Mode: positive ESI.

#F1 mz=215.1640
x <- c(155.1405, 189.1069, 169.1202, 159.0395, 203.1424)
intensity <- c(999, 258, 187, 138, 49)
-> Composition C12H23O3+; not identified further. This scan alone may not settle the call. Some main peaks are unassigned, so the spectrum may be mixed. It comes off at 5.1 min.

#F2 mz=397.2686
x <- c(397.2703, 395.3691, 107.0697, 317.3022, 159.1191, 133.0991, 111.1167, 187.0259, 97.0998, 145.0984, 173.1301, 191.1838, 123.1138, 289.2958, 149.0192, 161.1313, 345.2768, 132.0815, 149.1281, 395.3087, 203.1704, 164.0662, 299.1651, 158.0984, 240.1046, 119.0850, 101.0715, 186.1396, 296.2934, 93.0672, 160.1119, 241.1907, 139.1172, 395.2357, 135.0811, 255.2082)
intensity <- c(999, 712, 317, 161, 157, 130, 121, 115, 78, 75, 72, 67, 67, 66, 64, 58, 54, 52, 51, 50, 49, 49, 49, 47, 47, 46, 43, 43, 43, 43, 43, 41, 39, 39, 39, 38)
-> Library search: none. No confident formula. Neutral losses: HPO3 to 317.3022. Small ions: 160.1119 C11H14N+, 135.0811 C9H11O+, 132.0815 C9H10N+, 111.1167 C8H15+, 107.0697 C4H11O3+, 101.0715 C4H9N2O+. It comes off at 7.2 min.

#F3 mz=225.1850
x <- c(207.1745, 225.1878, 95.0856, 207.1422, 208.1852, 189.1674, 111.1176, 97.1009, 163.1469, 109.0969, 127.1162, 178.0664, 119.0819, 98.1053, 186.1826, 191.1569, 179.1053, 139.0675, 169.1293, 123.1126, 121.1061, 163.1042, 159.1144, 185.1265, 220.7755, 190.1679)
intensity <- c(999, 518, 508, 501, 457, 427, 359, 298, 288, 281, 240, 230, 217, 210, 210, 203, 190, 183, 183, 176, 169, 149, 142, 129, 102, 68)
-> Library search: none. No confident formula. Neutral losses: H2O to 207.1745. Small ions: 111.1176 C8H15+, 97.1009 C7H13+, 95.0856 C7H11+. It comes off at 5.1 min.

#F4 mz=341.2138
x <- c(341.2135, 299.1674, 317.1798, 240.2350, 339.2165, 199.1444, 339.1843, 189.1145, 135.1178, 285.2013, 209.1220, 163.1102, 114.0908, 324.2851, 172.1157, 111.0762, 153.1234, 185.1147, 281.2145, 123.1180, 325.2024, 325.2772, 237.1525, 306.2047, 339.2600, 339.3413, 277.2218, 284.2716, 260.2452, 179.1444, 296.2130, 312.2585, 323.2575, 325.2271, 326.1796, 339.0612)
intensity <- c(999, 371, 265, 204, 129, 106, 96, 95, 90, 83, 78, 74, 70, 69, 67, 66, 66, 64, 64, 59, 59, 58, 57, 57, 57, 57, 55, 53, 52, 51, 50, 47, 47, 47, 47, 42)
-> Ion formula probably C17H34NaO3S+. Another ion of the same compound would help confirm this. It comes off at 5.4 min.

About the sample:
Sample origin: Homo sapiens
MS platform: maXis
Preparation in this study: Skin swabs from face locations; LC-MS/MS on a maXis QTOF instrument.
Sample metadata: material: facial skin swab; treatment: Colgate facial cleanser; time: day 14, 24 hours after use
Dataset: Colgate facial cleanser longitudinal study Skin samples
